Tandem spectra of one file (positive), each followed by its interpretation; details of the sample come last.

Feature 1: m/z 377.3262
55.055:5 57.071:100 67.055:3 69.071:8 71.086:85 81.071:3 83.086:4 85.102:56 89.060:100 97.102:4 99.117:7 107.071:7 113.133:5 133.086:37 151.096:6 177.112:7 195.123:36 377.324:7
[M+H]+ of C21H44O5; a weak lead is 2-[2-[2-(2-tridecoxyethoxy)ethoxy]ethoxy]ethanol, CCCCCCCCCCCCCOCCOCCOCCOCCO or something close to it. Class: Organooxygen compounds. Confidence 0.58. CE 27.5.
Possible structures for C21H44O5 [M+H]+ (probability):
- 58% 2-[2-[2-(2-tridecoxyethoxy)ethoxy]ethoxy]ethanol, CCCCCCCCCCCCCOCCOCCOCCOCCO
- 42% other
Annotated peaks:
- 377.324 C21H45O5+ (precursor)
- 195.123 C8H19O5+
- 151.096 C6H15O4+
- 113.133 C8H17+
- 107.071 C4H11O3+
- 99.117 C7H15+
- 85.102 C6H13+
- 71.086 C5H11+
- 69.071 C5H9+
- 57.071 C4H9+
- 55.055 C4H7+

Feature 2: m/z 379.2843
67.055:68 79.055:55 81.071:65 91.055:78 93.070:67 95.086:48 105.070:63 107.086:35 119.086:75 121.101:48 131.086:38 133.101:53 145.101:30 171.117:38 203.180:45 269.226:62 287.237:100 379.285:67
A weak lead: MG 20:4, C23H38O4, [M+H]+. Confidence 0.61. CE 27.5.
Annotated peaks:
- 379.285 C23H39O4+ (precursor)
- 287.237 C20H31O+ (C3H8O3 lost)
- 269.226 C20H29+
- 203.180 C15H23+
- 171.117 C13H15+
- 145.101 C11H13+
- 133.101 C10H13+
- 131.086 C10H11+
- 121.101 C9H13+
- 119.086 C9H11+
- 107.086 C8H11+
- 105.070 C8H9+
- 95.086 C7H11+
- 93.070 C7H9+
- 91.055 C7H7+
- 81.071 C6H9+
- 79.055 C6H7+
- 67.055 C5H7+

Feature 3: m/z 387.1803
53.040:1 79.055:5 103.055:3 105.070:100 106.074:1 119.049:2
Tentatively Cc1ccc(C2OC3COC(c4ccc(C)cc4)OC3C(C(O)CO)O2)cc1 (C22H26O6, [M+H]+). Confidence 0.59. CE 27.5.
Possible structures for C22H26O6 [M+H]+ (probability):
- 59% Cc1ccc(C2OC3COC(c4ccc(C)cc4)OC3C(C(O)CO)O2)cc1
- 41% other
Annotated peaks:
- 105.070 C8H9+
- 79.055 C6H7+

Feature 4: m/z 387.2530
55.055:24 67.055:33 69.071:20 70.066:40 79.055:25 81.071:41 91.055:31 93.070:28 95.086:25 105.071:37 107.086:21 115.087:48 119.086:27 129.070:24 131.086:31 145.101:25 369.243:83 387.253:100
Mass differences fit H2O to 369.243. By mass alone: 145.101 C11H13+, 131.086 C10H11+, 129.070 C10H9+, 119.086 C9H11+, 115.087 C5H11N2O+, 107.086 C8H11+, 105.071 C8H9+, 95.086 C7H11+, 93.070 C7H9+, 91.055 C7H7+. Commonly read as 91.055 (benzyl or tropylium), though other structures fit. CE 27.5.

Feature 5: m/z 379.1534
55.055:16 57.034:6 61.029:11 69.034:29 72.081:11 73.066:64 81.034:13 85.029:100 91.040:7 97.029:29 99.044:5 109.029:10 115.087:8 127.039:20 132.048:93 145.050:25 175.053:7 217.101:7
By mass alone: 145.050 C6H9O4+, 127.039 C6H7O3+, 115.087 C5H11N2O+, 109.029 C6H5O2+, 99.044 C5H7O2+, 97.029 C5H5O2+, 91.040 C3H7O3+, 85.029 C4H5O2+. CE 27.5.

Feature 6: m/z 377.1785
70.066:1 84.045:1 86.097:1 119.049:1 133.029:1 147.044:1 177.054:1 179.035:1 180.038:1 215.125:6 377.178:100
Mass differences fit C6H10O5 to 215.125. By mass alone: 86.097 C5H12N+, 84.045 C4H6NO+. CE 27.5.

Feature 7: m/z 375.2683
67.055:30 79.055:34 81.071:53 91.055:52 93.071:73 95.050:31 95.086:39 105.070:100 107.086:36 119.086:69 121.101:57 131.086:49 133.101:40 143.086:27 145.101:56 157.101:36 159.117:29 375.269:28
Tentative composition C27H35O+. Confidence 0.74. CE 27.5.
Possible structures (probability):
- 13% 3-hydroxy-10'-apo-alpha-carotenal, CC(C=CC=O)=CC=CC=C(C)C=CC=C(C)C=CC1C(C)=CC(O)CC1(C)C as [M+H-H2O]+
- 9% CC(C=CC=O)=CC=CC=C(C)C=CC=C(C)C=CC1C(C)=CC=CC1(C)C as [M+H]+ (in silico)
- 78% other
Annotated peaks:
- 375.269 C27H35O+ (precursor)
- 159.117 C12H15+
- 157.101 C12H13+
- 145.101 C11H13+
- 143.086 C11H11+
- 133.101 C10H13+
- 131.086 C10H11+
- 121.101 C9H13+
- 119.086 C9H11+
- 107.086 C8H11+
- 105.070 C8H9+
- 95.086 C7H11+
- 95.050 C6H7O+
- 93.071 C7H9+
- 91.055 C7H7+
- 81.071 C6H9+
- 79.055 C6H7+
- 67.055 C5H7+

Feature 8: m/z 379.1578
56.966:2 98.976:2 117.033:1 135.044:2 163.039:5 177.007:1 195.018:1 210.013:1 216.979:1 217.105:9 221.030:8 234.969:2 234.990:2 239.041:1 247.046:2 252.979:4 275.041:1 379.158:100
Mass differences fit C6H10O5 to 217.105. By mass alone: 117.033 C8H5O+. CE 27.5.

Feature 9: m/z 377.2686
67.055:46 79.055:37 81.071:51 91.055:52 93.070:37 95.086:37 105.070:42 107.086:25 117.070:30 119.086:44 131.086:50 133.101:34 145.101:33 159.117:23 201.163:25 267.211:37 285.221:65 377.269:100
Likely the lipid MG 20:5 (C23H36O4, [M+H]+). Confidence 0.76. CE 27.5.
Annotated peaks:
- 377.269 C23H37O4+ (precursor)
- 285.221 C20H29O+ (C3H8O3 lost)
- 267.211 C20H27+
- 201.163 C15H21+
- 159.117 C12H15+
- 145.101 C11H13+
- 133.101 C10H13+
- 131.086 C10H11+
- 119.086 C9H11+
- 117.070 C9H9+
- 107.086 C8H11+
- 105.070 C8H9+
- 95.086 C7H11+
- 93.070 C7H9+
- 91.055 C7H7+
- 81.071 C6H9+
- 79.055 C6H7+
- 67.055 C5H7+

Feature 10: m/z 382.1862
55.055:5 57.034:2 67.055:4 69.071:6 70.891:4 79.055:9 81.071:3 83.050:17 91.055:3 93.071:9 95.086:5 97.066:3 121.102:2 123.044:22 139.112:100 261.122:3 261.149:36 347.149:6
Tentative composition C19H28NO7+. Confidence 0.82. CE 27.5.
Annotated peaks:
- 347.149 C19H23O6+ (H2O + NH3 lost)
- 261.149 C16H21O3+
- 139.112 C9H15O+
- 123.044 C7H7O2+
- 95.086 C7H11+
- 93.071 C7H9+
- 83.050 C5H7O+
- 79.055 C6H7+
- 69.071 C5H9+
- 55.055 C4H7+

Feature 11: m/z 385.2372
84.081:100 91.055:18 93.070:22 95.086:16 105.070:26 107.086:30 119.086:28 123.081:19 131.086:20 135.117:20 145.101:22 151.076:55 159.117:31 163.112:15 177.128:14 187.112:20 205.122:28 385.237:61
By mass alone: 163.112 C11H15O+, 159.117 C12H15+, 145.101 C11H13+, 135.117 C10H15+, 131.086 C10H11+, 123.081 C8H11O+, 119.086 C9H11+, 107.086 C8H11+, 105.070 C8H9+, 93.070 C7H9+, 91.055 C7H7+, 84.081 C5H10N+. Commonly read as 91.055 (benzyl or tropylium), 84.081 (lysine or pipecolate immonium), though other structures fit. CE 27.5.

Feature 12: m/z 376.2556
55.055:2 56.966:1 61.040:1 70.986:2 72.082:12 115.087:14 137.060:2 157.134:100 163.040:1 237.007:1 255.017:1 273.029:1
By mass alone: 157.134 C8H17N2O+, 115.087 C5H11N2O+. Candidate ion formulas, none certain: C16H34N5O5+ (54% of fragment height). CE 27.5.

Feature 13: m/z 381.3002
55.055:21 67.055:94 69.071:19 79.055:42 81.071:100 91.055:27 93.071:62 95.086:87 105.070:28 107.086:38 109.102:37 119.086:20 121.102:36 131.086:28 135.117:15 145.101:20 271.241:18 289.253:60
Likely formula C23H40O4 ([M+H]+, ion C23H41O4+). Class: Glycerolipids. Confidence 0.97. CE 27.5.
Annotated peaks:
- 289.253 C20H33O+ (C3H8O3 lost)
- 145.101 C11H13+
- 135.117 C10H15+
- 131.086 C10H11+
- 121.102 C9H13+
- 119.086 C9H11+
- 109.102 C8H13+
- 107.086 C8H11+
- 105.070 C8H9+
- 95.086 C7H11+
- 93.071 C7H9+
- 91.055 C7H7+
- 81.071 C6H9+
- 79.055 C6H7+
- 69.071 C5H9+
- 67.055 C5H7+
- 55.055 C4H7+

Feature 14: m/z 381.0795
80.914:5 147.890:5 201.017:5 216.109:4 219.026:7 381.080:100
The ion is C15H18NaO10+. CE 27.5.

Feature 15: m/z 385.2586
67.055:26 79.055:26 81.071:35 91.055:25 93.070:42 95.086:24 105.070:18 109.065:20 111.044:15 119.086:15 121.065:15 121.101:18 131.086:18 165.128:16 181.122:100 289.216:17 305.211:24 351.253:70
Likely formula C21H36O6 ([M+H]+, ion C21H37O6+). Confidence 0.80. CE 27.5.
Annotated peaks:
- 305.211 C19H29O3+ (C2H8O3 lost)
- 289.216 C19H29O2+ (C2H8O4 lost)
- 181.122 C11H17O2+
- 165.128 C11H17O+
- 131.086 C10H11+
- 121.101 C9H13+
- 121.065 C8H9O+
- 119.086 C9H11+
- 111.044 C6H7O2+
- 109.065 C7H9O+
- 105.070 C8H9+
- 95.086 C7H11+
- 93.070 C7H9+
- 91.055 C7H7+
- 81.071 C6H9+
- 79.055 C6H7+
- 67.055 C5H7+

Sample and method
Species named by the depositors: Adiantum capillus-veneris
Acquired on: Q Exactive
Data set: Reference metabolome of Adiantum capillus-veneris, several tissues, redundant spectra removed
